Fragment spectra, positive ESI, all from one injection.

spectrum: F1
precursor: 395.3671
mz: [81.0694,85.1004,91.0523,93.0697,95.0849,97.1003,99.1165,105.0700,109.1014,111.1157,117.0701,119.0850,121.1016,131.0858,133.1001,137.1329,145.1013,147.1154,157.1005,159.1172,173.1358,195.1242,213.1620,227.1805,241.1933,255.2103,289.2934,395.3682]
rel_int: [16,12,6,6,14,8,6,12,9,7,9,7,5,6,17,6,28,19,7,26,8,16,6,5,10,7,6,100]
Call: Ion formula probably C29H47+. Likely class: Steroids and steroid derivatives. RT = 391 s.
Ranked candidates: Ikshusterol, CCC(CCC(C)C1CCC2C3C(O)C=C4CC(O)CCC4(C)C3CCC12C)C(C)C as [M+H-2H2O]+ (0.19); Stigmast-4-ene-3,6-diol, CCC(CCC(C)C1CCC2C3CC(O)C4=CC(O)CCC4(C)C3CCC12C)C(C)C as [M+H-2H2O]+ (0.04); CCC(CCC(C)C1CCC2C3C=CC4=CC=CCC4(C)C3CCC12C)C(C)C as [M+H]+ (0.04); none of these (0.73)
Peaks: 395.3682 C29H47+ (precursor); 255.2103 C19H27+; 159.1172 C12H15+; 157.1005 C12H13+; 145.1013 C11H13+; 137.1329 C10H17+; 133.1001 C10H13+; 131.0858 C10H11+; 121.1016 C9H13+; 119.0850 C9H11+; 117.0701 C9H9+; 111.1157 C8H15+; 109.1014 C8H13+; 105.0700 C8H9+; 99.1165 C7H15+; 97.1003 C7H13+; 95.0849 C7H11+; 93.0697 C7H9+; 85.1004 C6H13+; 81.0694 C6H9+

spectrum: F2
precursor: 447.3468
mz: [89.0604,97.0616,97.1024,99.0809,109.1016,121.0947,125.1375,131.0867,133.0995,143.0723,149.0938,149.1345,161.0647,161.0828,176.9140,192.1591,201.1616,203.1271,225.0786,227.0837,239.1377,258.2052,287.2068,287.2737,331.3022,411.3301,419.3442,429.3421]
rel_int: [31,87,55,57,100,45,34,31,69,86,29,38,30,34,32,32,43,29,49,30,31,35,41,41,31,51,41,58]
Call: The ion is C28H47O4+. Some main peaks are unassigned, so the spectrum may be mixed. RT = 397 s

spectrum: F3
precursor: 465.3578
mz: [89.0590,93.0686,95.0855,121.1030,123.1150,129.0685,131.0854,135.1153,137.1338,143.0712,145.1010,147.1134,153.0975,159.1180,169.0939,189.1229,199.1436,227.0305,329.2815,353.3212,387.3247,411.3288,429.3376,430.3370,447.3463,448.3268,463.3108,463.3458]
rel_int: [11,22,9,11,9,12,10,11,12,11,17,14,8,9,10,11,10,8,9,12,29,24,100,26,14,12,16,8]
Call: The ion is C28H49O5+. RT = 397 s

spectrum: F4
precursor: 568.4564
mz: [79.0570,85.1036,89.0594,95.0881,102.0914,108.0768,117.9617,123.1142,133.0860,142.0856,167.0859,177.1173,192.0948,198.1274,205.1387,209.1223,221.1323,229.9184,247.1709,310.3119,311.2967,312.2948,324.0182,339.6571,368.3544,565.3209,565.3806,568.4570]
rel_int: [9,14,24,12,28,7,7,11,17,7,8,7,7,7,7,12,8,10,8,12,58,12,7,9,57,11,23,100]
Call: Ion formula probably C33H62NO6+. This spectrum alone may not be enough to confirm it. RT = 395 s

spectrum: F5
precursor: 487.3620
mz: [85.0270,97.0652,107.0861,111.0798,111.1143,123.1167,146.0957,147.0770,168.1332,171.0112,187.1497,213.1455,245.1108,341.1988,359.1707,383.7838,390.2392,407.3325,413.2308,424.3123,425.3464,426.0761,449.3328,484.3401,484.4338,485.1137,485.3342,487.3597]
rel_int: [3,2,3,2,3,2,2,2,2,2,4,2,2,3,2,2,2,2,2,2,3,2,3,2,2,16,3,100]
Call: Small ions: 146.0957 C10H12N+, 123.1167 C9H15+, 97.0652 C6H9O+. RT = 393 s

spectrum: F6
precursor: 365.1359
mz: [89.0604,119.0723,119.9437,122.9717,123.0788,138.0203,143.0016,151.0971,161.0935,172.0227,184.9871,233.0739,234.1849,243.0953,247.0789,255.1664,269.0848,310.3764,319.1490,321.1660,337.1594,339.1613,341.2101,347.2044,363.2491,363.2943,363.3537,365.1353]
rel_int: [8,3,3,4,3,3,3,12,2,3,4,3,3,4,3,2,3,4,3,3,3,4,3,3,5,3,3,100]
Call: Ion formula probably C20H22NaO5+. This scan alone may not settle the call. RT = 386 s

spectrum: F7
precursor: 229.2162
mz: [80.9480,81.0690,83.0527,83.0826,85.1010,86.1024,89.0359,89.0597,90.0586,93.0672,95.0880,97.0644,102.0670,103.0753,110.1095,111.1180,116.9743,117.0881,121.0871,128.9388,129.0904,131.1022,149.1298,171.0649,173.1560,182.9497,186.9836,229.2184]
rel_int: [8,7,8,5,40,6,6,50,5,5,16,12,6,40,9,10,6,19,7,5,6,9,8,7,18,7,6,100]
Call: Ranked ion formulas (unconfirmed): C14H29O2+ (36% of fragment height). Small ions: 103.0753 C5H11O2+, 89.0597 C4H9O2+, 85.1010 C6H13+. RT = 388 s

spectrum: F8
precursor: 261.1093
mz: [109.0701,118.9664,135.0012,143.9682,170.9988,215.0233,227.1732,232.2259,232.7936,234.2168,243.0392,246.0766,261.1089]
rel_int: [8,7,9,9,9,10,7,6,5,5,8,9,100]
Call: Ion formula probably C13H18NaO4+. This scan alone may not settle the call. RT = 399 s

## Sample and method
Organism or sample type: Homo sapiens
Mass spectrometer: maXis
Sample metadata: extract: ethanol extraction; recent antibiotic use: <1 month; material: stool
Data set: CMI - UVA Fecal Metabolomics 10.11.2018
